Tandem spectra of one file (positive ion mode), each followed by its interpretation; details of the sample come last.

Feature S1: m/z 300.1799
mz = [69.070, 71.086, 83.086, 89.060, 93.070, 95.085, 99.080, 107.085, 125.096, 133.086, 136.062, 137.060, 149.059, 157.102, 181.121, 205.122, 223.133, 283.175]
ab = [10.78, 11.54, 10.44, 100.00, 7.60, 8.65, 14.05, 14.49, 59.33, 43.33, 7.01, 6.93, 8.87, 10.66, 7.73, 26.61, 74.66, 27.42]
assignment = ["C5H9+", "C5H11+", "C6H11+", "C4H9O2+", "C7H9+", "C7H11+", "C6H11O+", "C8H11+", "C8H13O+", "C6H13O3+", "", "C8H9O2+", "C9H9O2+", "C12H13+", "C11H17O2+", "C13H17O2+", "C13H19O3+", ""]
Call: Ion formula probably C15H26NO5+. Observed at 194 s.

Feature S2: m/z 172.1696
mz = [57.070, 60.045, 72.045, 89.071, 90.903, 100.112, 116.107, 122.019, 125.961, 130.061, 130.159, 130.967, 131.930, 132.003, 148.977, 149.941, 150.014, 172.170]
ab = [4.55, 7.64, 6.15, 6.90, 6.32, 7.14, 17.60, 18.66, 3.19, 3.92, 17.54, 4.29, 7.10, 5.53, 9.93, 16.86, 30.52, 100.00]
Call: C10H22NO+; most likely C10H21NO as [M+H]+. No structure assigned. Observed at 203 s.

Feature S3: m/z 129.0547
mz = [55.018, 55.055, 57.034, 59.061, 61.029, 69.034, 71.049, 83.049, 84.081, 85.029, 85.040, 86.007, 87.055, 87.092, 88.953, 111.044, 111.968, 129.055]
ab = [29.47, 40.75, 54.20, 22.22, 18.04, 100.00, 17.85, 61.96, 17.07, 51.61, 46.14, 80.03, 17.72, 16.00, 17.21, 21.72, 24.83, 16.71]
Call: Losses from the precursor: H2O to 111.044, CH2O2 to 83.049, C2H4O2 to 69.034, C2H2O3 to 55.055. Fragments with one fitting formula: 111.044 C6H7O2+, 87.055 C3H7N2O+, 85.040 C3H5N2O+, 85.029 C4H5O2+, 83.049 C5H7O+, 71.049 C4H7O+, 69.034 C4H5O+, 61.029 C2H5O2+, 59.061 C2H7N2+, 57.034 C3H5O+, 55.055 C4H7+, 55.018 C3H3O+. Observed at 209 s.

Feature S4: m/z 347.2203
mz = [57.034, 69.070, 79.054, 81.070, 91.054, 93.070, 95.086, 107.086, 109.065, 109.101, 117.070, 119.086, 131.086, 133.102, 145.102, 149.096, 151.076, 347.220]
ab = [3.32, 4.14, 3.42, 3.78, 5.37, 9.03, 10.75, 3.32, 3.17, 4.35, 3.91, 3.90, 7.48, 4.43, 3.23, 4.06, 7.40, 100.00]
assignment = ["C3H5O+", "C5H9+", "C6H7+", "C6H9+", "C7H7+", "C7H9+", "C7H11+", "C8H11+", "C7H9O+", "C8H13+", "C9H9+", "C9H11+", "C10H11+", "C10H13+", "C11H13+", "C10H13O+", "C9H11O2+", "C21H31O4+ (precursor)"]
Call: Ion formula probably C21H31O4+. This scan alone may not settle the call. Observed at 210 s.

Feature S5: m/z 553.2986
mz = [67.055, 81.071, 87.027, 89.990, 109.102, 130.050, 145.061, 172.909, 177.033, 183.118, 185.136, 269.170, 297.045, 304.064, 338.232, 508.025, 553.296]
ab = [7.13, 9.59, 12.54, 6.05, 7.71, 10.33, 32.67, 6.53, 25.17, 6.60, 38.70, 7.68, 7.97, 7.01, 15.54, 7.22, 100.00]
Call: Fragments with one fitting formula: 145.061 C5H9N2O3+, 130.050 C5H8NO3+, 109.102 C8H13+, 81.071 C6H9+, 67.055 C5H7+. Observed at 209 s.

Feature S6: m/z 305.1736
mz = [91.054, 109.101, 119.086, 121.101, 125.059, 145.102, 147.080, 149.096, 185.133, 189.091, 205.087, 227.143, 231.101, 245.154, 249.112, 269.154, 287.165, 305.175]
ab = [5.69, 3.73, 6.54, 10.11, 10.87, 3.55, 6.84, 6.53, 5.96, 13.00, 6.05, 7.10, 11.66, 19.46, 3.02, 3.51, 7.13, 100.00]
assignment = ["C7H7+", "C8H13+", "C9H11+", "C9H13+", "C7H9O2+", "C11H13+", "C10H11O+", "C10H13O+", "C14H17+", "C12H13O2+", "C12H13O3+", "C16H19O+", "C14H15O3+", "C16H21O2+", "C14H17O4+", "C18H21O2+", "C18H23O3+", "C18H25O4+ (precursor)"]
Call: Ion formula probably C18H25O4+. Observed at 197 s.

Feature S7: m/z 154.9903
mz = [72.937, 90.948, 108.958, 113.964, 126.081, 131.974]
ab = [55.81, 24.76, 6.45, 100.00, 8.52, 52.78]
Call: Likely inorganic or metal-containing ion. Observed at 203 s.

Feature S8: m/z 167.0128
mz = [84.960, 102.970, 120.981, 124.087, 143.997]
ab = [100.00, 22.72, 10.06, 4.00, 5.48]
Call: Likely inorganic or metal-containing ion. Observed at 203 s.

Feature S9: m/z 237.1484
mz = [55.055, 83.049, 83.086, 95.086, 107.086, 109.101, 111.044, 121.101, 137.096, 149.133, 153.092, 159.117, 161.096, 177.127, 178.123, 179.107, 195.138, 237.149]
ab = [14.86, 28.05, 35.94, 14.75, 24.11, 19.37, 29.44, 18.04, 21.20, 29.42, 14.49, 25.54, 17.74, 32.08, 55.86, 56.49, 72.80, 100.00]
assignment = ["C4H7+", "C5H7O+", "C6H11+", "C7H11+", "C8H11+", "C8H13+", "C6H7O2+", "C9H13+", "C9H13O+", "C11H17+", "C9H13O2+", "C12H15+", "C11H13O+", "C12H17O+", "", "C11H15O2+", "C12H19O2+", "C14H21O3+ (precursor)"]
Call: Ion formula probably C14H21O3+. Observed at 200 s.

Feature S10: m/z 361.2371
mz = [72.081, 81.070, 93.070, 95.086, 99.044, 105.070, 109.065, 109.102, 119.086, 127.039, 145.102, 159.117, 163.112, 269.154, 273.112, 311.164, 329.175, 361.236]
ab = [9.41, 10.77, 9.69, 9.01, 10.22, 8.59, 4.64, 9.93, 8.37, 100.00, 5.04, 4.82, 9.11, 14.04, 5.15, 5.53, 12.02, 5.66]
assignment = ["", "C6H9+", "C7H9+", "C7H11+", "C5H7O2+", "C8H9+", "C7H9O+", "C8H13+", "C9H11+", "C6H7O3+", "C11H13+", "C12H15+", "C11H15O+", "", "", "", "", "C22H33O4+ (precursor)"]
Call: C22H33O4+; most likely C22H32O4 as [M+H]+. No structure assigned. Observed at 208 s.

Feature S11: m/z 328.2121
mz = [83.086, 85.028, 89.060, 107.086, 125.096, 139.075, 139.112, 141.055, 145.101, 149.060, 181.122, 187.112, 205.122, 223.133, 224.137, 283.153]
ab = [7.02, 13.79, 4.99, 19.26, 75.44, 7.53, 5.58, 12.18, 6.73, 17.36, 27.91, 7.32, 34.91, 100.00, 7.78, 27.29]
assignment = ["C6H11+", "C4H5O2+", "", "C8H11+", "C8H13O+", "C8H11O2+", "C9H15O+", "C7H9O3+", "C11H13+", "C9H9O2+", "C11H17O2+", "", "", "C13H19O3+", "", "C15H23O5+"]
Call: C17H30NO5+; most likely C17H26O5 as [M+NH4]+. No structure assigned. Observed at 192 s.

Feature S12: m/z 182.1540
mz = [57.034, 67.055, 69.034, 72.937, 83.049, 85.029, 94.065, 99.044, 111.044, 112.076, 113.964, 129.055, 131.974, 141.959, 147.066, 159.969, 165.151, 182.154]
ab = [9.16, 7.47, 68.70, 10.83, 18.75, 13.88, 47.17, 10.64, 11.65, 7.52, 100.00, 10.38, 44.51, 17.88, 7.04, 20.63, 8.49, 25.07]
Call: Ion formula probably C11H20NO+. Much of the strong signal is not assigned to this ion. Observed at 200 s.

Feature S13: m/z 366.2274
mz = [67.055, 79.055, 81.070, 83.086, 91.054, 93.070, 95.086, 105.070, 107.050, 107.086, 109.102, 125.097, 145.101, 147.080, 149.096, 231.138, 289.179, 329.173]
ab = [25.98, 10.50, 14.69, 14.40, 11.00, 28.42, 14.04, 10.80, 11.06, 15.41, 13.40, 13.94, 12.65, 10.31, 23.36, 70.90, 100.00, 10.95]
assignment = ["C5H7+", "C6H7+", "C6H9+", "C6H11+", "C7H7+", "C7H9+", "C7H11+", "C8H9+", "C7H7O+", "C8H11+", "C8H13+", "C8H13O+", "C11H13+", "C10H11O+", "C10H13O+", "C15H19O2+", "C18H25O3+ (*C1(CCCCC2CCC(=O)O2)C=CC(=O)C1CC=CCC)", ""]
Call: Likely CCC=CCC1C(=O)C=CC1(CCCCC1CCC(=O)O1)OC(C)=O (C20H28O5, [M+NH4]+). Observed at 199 s.
Possible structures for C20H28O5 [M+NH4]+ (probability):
  CCC=CCC1C(=O)C=CC1(CCCCC1CCC(=O)O1)OC(C)=O 0.84
  none of these 0.16

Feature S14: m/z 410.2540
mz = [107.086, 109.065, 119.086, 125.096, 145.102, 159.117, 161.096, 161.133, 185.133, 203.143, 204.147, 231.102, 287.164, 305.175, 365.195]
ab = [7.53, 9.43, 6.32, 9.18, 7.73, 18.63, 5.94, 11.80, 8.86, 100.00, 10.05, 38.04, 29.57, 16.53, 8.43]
assignment = ["C8H11+", "C7H9O+", "C9H11+", "C8H13O+", "C11H13+", "C12H15+", "C11H13O+", "C12H17+", "C14H17+", "C14H19O+", "", "", "", "C18H25O4+", "C20H29O6+"]
Call: Ion formula probably C22H36NO6+. Observed at 202 s.

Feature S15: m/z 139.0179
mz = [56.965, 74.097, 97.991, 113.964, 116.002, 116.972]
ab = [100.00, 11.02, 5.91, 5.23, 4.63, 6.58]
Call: Likely inorganic or metal-containing ion. Observed at 209 s.

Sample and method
Source given for the study: environmental samples
Mass spectrometer: Q Exactive
Study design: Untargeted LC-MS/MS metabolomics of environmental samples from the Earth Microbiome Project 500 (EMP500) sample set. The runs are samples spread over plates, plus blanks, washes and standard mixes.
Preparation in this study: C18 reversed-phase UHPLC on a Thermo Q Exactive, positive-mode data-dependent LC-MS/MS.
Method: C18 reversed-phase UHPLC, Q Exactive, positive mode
Title: EMP 500 Metabolomics
